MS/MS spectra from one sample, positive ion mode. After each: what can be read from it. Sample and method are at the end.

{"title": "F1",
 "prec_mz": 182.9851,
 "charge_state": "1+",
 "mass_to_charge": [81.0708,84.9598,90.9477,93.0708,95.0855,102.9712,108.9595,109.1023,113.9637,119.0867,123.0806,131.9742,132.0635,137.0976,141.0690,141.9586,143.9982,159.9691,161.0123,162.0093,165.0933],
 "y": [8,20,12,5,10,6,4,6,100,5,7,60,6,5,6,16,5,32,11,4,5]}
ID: Likely inorganic or metal-containing ion. Estimated probability 0.80. tR 182 s.

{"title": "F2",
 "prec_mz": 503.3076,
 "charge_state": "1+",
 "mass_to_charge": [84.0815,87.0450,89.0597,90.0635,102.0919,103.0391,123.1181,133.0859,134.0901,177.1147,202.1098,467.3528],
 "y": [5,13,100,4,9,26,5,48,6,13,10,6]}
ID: [M+H]+ of C22H46O12, probably undecaethylene glycol, OCCOCCOCCOCCOCCOCCOCCOCCOCCOCCOCCO. Class: Organooxygen compounds. A better scan would help confirm this. Estimated probability 0.90. tR 180 s.
Structure candidates for C22H46O12 [M+H]+, most likely first: undecaethylene glycol, OCCOCCOCCOCCOCCOCCOCCOCCOCCOCCOCCO, p=90% | other, p=10%

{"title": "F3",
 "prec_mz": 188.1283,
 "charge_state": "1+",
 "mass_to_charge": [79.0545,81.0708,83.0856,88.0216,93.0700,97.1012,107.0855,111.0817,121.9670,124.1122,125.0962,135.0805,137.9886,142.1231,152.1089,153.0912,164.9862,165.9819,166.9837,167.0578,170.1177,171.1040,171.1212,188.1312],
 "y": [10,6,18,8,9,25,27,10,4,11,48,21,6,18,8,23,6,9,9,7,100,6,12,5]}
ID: Fragments: 170.1177 C9H16NO2+, 125.0962 C8H13O+, 107.0855 C8H11+. [M+H]+ of C9H17NO3; best candidate, uncertain: 9-amino-9-oxononanoic acid, NC(=O)CCCCCCCC(=O)O. Estimated probability 0.51. tR 174 s.
Structure candidates for C9H17NO3 [M+H]+, most likely first: 9-amino-9-oxononanoic acid, NC(=O)CCCCCCCC(=O)O, p=51% | 8-amino-7-oxononanoic acid, CC(N)C(=O)CCCCCC(=O)O, p=7% | 8-amino-2-methyl-8-oxooctanoic acid, CC(CCCCCC(N)=O)C(=O)O, p=5% | other, p=37%

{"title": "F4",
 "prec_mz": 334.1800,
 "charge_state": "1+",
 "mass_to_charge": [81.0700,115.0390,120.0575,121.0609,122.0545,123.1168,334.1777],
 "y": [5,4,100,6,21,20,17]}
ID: Fragment formulas: 120.0575 C5H11ClN+, 115.0390 C5H7O3+, 81.0700 C6H9+. Likely formula C16H28ClNO4 ([M+H]+, ion C16H29ClNO4+). Estimated probability 0.76. tR 180 s.
Structure candidates for C16H28ClNO4 [M+H]+, most likely first: CC1(C)CC(OC(=O)CCCC(=O)O)CC(C)(C)N1CCCl (in silico), p=14% | other, p=86%

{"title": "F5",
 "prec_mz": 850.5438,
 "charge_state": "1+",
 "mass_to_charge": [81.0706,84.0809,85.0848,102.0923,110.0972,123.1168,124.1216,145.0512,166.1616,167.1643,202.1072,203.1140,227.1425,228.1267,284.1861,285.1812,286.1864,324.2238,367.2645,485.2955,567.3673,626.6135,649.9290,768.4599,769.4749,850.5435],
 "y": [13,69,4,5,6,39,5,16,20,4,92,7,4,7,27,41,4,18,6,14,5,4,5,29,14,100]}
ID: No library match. Formula: undetermined. By mass alone: 110.0972 C7H12N+, 102.0923 C5H12NO+, 84.0809 C5H10N+, 81.0706 C6H9+. tR 177 s.

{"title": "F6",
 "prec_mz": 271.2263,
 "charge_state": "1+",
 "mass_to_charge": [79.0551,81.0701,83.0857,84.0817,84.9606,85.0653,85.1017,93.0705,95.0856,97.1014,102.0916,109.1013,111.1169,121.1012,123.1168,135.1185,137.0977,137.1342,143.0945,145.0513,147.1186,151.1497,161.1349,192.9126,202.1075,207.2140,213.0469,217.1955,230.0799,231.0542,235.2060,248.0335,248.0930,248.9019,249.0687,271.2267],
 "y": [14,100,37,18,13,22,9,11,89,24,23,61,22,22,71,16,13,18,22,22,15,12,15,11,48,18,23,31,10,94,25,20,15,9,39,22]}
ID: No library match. Formula: undetermined. Neutral losses: 2 H2O to 235.2060, 3 H2O to 217.1955. By mass alone: 111.1169 C8H15+, 109.1013 C8H13+, 97.1014 C7H13+, 95.0856 C7H11+, 85.1017 C6H13+, 85.0653 C5H9O+, 83.0857 C6H11+, 81.0701 C6H9+. tR 181 s.

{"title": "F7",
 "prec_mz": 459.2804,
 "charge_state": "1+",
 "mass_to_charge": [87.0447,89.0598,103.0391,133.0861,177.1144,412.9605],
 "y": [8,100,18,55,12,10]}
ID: Peaks explained: 133.0861 C6H13O3+, 103.0391 C4H7O3+, 89.0598 C4H9O2+. [M+H]+ of C20H42O11, probably decaethylene glycol, OCCOCCOCCOCCOCCOCCOCCOCCOCCOCCO. Estimated probability 0.89. tR 175 s.
Structure candidates for C20H42O11 [M+H]+, most likely first: decaethylene glycol, OCCOCCOCCOCCOCCOCCOCCOCCOCCOCCO, p=89% | other, p=11%

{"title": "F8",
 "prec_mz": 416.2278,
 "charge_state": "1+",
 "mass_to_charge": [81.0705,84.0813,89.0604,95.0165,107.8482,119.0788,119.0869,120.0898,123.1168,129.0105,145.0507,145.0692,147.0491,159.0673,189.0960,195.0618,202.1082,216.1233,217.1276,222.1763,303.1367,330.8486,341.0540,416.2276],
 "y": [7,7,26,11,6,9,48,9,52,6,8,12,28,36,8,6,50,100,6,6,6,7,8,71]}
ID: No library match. Formula: undetermined. By mass alone: 89.0604 C4H9O2+, 84.0813 C5H10N+, 81.0705 C6H9+. tR 178 s.

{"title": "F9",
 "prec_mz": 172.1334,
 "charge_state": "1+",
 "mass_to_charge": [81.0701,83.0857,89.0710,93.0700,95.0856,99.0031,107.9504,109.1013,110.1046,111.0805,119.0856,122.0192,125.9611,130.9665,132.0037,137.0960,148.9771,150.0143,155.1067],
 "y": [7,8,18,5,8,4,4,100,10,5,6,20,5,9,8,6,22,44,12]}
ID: Fragments: 155.1067 C9H15O2+, 109.1013 C8H13+, 83.0857 C6H11+. Likely formula C9H14O2 ([M+NH4]+, ion C9H18NO2+). tR 181 s.

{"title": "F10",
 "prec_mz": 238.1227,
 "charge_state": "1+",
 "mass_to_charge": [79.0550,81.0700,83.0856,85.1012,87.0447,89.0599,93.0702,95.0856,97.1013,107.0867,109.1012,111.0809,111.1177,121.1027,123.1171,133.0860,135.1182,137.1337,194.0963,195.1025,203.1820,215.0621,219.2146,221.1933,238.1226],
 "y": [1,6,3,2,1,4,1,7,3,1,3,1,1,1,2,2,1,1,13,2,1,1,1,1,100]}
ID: Best ion formula, uncertain: C16H16NO+. Estimated probability 0.66. tR 184 s.

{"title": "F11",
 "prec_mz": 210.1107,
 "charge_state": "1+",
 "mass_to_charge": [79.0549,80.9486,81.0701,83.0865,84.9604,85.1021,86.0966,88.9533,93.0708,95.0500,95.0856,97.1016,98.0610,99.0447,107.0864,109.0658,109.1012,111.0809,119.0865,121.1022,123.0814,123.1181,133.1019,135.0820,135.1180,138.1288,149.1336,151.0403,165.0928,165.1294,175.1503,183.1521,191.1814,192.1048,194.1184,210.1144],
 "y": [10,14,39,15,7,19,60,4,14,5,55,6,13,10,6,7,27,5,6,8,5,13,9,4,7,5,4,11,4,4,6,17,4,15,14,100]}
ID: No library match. Formula: undetermined. By mass alone: 111.0809 C7H11O+, 109.1012 C8H13+, 99.0447 C5H7O2+, 97.1016 C7H13+, 95.0856 C7H11+, 86.0966 C5H12N+, 83.0865 C6H11+, 81.0701 C6H9+. tR 174 s.

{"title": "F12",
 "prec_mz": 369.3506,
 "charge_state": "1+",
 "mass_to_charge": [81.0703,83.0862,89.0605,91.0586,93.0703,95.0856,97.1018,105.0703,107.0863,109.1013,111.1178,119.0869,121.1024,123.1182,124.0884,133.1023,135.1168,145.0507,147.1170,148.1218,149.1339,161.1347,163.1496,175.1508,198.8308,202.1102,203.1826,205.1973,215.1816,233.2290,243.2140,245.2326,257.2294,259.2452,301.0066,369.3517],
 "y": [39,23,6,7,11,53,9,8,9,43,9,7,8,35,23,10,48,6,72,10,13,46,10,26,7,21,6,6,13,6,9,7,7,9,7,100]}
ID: Ion formula C27H45+; adduct and structure open. Class: Steroids and steroid derivatives. A better scan would help confirm this. Estimated probability 0.98. tR 173 s.
Structure candidates for C27H48O2 [M+H-2H2O]+, most likely first: 5-beta-cholestan-3-beta,6-beta-diol, CC(C)CCCC(C)C1CCC2C3CC(O)C4CC(O)CCC4(C)C3CCC12C, p=13% | other, p=87%

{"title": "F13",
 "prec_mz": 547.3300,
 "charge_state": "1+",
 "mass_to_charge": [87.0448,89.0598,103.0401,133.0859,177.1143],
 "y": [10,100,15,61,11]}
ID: Fragments: 133.0859 C6H13O3+, 89.0598 C4H9O2+, 87.0448 C4H7O2+. [M+H]+ of C24H50O13, probably dodecaethylene glycol, OCCOCCOCCOCCOCCOCCOCCOCCOCCOCCOCCOCCO. Estimated probability 0.82. tR 184 s.
Structure candidates for C24H50O13 [M+H]+, most likely first: dodecaethylene glycol, OCCOCCOCCOCCOCCOCCOCCOCCOCCOCCOCCOCCO, p=82% | other, p=18%

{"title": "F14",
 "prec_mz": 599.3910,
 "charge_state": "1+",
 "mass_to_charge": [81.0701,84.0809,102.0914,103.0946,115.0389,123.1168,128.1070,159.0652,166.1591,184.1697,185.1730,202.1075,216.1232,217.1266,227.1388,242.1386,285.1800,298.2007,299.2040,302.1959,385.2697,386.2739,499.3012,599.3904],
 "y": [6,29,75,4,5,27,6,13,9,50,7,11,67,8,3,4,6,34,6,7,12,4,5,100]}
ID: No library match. Tentative formulas, best first: C31H55N2O9+, score 0.47. By mass alone: 166.1591 C11H20N+, 115.0389 C5H7O3+, 84.0809 C5H10N+, 81.0701 C6H9+. tR 172 s.

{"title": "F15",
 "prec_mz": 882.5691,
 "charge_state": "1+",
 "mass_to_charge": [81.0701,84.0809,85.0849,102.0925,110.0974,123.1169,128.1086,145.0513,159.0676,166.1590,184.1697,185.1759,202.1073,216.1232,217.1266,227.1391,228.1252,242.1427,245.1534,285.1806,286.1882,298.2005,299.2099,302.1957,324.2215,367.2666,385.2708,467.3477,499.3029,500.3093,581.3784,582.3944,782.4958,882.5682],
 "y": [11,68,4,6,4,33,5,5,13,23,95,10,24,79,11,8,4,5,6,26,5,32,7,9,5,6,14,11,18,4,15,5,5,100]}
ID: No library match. Formula: undetermined. By mass alone: 166.1590 C11H20N+, 84.0809 C5H10N+, 81.0701 C6H9+. tR 179 s.

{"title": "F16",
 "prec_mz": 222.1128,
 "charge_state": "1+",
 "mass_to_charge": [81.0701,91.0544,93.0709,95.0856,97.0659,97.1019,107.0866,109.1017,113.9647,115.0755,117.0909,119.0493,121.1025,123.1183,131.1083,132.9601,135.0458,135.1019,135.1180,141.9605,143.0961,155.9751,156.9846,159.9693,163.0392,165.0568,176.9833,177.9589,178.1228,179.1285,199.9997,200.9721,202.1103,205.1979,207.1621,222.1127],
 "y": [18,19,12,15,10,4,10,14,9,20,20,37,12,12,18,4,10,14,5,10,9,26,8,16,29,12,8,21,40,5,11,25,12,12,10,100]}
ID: Fragments: 178.1228 C11H16NO+, 163.0392 C9H7O3+, 119.0493 C8H7O+, 117.0909 C6H13O2+. Ion formula C12H16NO3+; adduct and structure open. tR 181 s.

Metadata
Listed for the study as a whole: Homo sapiens, Propionibacterium acnes
Mass spectrometer: Q Exactive
Preparation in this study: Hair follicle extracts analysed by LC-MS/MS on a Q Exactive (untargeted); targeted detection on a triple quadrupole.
Sample metadata: material: hair follicle extract
Data set: hair follicles propimycin detection
